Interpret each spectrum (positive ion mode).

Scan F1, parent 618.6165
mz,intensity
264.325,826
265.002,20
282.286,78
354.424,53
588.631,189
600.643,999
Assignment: Best ion formula, uncertain: C41H80NO2+. This scan alone may not settle the call. Much of the strong signal is not assigned to this ion. Retention 24.7 min.

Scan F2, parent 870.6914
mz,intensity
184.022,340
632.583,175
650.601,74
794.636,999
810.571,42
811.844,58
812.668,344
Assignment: The ion is C50H97NO8P+. This scan alone may not settle the call. Retention 24.2 min.

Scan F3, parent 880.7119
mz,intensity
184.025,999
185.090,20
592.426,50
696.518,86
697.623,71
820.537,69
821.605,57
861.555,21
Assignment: Best ion formula, uncertain: C52H99NO7P+. Retention 24.1 min.

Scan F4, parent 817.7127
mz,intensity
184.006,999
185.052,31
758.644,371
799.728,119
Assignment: Best ion formula, uncertain: C47H98N2O6P+. This scan alone may not settle the call. Retention 24.4 min.

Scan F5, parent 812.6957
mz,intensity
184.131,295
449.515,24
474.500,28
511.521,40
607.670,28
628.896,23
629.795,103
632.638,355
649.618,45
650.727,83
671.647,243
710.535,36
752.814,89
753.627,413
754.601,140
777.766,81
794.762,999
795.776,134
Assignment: Best ion formula, uncertain: C48H94NO8+. Retention 24.4 min.

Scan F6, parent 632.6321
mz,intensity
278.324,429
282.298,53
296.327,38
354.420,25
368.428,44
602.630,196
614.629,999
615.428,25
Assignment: Best ion formula, uncertain: C42H82NO2+. Retention 25.0 min.

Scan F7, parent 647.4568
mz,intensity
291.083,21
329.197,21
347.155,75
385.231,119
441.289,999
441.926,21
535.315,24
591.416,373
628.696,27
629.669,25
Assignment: The ion is C42H64O3P+. This scan alone may not settle the call. Retention 24.7 min.

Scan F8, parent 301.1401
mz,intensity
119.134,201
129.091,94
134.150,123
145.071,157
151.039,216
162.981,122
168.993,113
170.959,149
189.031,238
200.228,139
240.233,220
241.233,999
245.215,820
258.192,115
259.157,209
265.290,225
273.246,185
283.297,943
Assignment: Best ion formula, uncertain: C16H22NaO4+. This scan alone may not settle the call. Retention 24.8 min.

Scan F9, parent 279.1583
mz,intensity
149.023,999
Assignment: Likely formula C16H22O4 ([M+H]+, ion C16H23O4+). Likely class: Benzene and substituted derivatives. This scan alone may not settle the call. Retention 24.9 min.
Fragment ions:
  149.023 C8H5O3+
Possible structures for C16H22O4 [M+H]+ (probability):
  25% Dibutyl phthalate, CCCCOC(=O)c1ccccc1C(=O)OCCCC
  6% Diisobutyl phthalate, CC(C)COC(=O)c1ccccc1C(=O)OCC(C)C
  5% Octyl hydrogen phthalate, CCCCCCCCOC(=O)c1ccccc1C(=O)O
  64% other

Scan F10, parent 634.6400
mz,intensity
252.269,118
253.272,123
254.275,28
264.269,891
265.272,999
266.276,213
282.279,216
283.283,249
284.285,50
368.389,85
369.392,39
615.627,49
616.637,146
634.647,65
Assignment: Reads as inorganic or metal-containing ion. This scan alone may not settle the call. Retention 25.2 min.

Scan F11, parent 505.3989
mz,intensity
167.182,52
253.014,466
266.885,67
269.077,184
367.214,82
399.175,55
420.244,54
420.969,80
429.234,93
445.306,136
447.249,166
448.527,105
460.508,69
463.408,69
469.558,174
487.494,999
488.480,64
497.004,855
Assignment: Best ion formula, uncertain: C30H53N2O4+. This scan alone may not settle the call. Much of the strong signal is not assigned to this ion. Retention 25.5 min.

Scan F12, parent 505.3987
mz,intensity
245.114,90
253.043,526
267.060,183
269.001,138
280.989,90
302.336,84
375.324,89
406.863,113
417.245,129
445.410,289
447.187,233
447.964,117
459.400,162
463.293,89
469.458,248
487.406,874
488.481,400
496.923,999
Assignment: Best ion formula, uncertain: C30H53N2O4+. This scan alone may not settle the call. Much of the strong signal is not assigned to this ion. Retention 24.9 min.

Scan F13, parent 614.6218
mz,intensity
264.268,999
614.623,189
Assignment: A weak lead: Cer 42:1;O2, C42H83NO3, [M+H-2H2O]+. Retention 25.2 min.
Fragment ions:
  264.268 C18H34N+
  614.623 precursor

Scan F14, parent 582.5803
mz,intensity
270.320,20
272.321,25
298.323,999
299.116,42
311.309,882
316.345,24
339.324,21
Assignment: The ion is C37H76NO3+. This scan alone may not settle the call. Retention 24.8 min.

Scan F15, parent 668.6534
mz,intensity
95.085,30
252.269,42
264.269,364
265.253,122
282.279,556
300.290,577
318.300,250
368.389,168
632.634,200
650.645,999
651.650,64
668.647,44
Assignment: Probably Cer 42:0;O3, C42H85NO4, as [M+H]+. Retention 24.7 min.
Fragment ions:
  252.269 C17H34N+
  264.269 C18H34N+
  265.253 C18H33O+
  282.279 C18H36NO+
  300.290 C18H38NO2+
  318.300 C18H40NO3+
  368.389 C24H50NO+
  632.634 C42H82NO2+ (loss of 2 H2O)
  650.645 C42H84NO3+ (loss of H2O)
  668.647 precursor

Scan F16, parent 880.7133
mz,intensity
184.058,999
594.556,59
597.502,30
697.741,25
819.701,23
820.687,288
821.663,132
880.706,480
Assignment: Best ion formula, uncertain: C52H99NO7P+. This scan alone may not settle the call. Retention 24.6 min.

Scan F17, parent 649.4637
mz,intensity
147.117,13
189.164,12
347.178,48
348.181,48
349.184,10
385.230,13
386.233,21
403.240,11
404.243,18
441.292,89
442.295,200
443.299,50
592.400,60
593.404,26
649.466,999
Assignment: Best ion formula, uncertain: C42H64O3P+. What was isolated is the M+2 isotope of that ion. Retention 24.6 min.

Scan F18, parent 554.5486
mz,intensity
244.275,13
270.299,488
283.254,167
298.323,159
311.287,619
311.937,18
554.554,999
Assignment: Best ion formula, uncertain: C35H72NO3+. This scan alone may not settle the call. Much of the strong signal is not assigned to this ion. Retention 24.1 min.

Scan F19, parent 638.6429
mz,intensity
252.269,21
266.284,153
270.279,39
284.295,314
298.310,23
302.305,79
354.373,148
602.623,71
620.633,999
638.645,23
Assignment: Probably Cer 41:0;O2, C41H83NO3, as [M+H]+. Retention 25.1 min.
Fragment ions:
  266.284 C18H36N+
  284.295 C18H38NO+
  302.305 C18H40NO2+
  354.373 C23H48NO+
  602.623 C41H80NO+ (loss of 2 H2O)
  620.633 C41H82NO2+ (loss of H2O)
  638.645 precursor

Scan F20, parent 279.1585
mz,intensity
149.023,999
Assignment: Likely formula C16H22O4 ([M+H]+, ion C16H23O4+). Likely class: Benzene and substituted derivatives. This scan alone may not settle the call. Retention 24.5 min.
Fragment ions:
  149.023 C8H5O3+
Possible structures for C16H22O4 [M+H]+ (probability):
  25% Dibutyl phthalate, CCCCOC(=O)c1ccccc1C(=O)OCCCC
  7% Diisobutyl phthalate, CC(C)COC(=O)c1ccccc1C(=O)OCC(C)C
  5% Octyl hydrogen phthalate, CCCCCCCCOC(=O)c1ccccc1C(=O)O
  63% other

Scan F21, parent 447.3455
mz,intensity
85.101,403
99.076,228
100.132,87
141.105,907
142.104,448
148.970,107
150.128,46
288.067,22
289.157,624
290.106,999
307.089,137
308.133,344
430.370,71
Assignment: Best ion formula, uncertain: C28H47O4+. This scan alone may not settle the call. Much of the strong signal is not assigned to this ion. Retention 25.2 min.

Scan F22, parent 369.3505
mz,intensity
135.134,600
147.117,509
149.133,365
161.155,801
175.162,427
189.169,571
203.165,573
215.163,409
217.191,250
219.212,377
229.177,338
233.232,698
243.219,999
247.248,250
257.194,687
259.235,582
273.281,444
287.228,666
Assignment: Best ion formula, uncertain: C27H45+. This scan alone may not settle the call. Much of the strong signal is not assigned to this ion. Retention 25.2 min.

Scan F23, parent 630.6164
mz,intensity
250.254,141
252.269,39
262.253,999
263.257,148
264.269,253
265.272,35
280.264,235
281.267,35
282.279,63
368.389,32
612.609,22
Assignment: A weak lead: Cer 42:2;O2, C42H81NO3, [M+H-H2O]+. Retention 24.4 min.
Fragment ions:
  250.254 C17H32N+
  262.253 C18H32N+
  264.269 C18H34N+
  280.264 C18H34NO+
  282.279 C18H36NO+

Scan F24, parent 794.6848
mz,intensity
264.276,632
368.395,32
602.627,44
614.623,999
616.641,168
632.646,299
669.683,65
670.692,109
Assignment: Probably HexCer 42:1;O2, C48H93NO8, as [M+H-H2O]+. Retention 24.4 min.
Fragment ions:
  614.623 C42H80NO+

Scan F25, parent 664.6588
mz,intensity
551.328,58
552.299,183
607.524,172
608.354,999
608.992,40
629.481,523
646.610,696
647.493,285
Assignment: Best ion formula, uncertain: C43H86NO3+. This scan alone may not settle the call. Much of the strong signal is not assigned to this ion. Retention 25.4 min.

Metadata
Sample origin: Homo sapiens
Sample metadata: method: LC-MS positive mode, Orbitrap Velos, CSH column; extract: modified Folch chloroform/methanol; material: plasma
Project: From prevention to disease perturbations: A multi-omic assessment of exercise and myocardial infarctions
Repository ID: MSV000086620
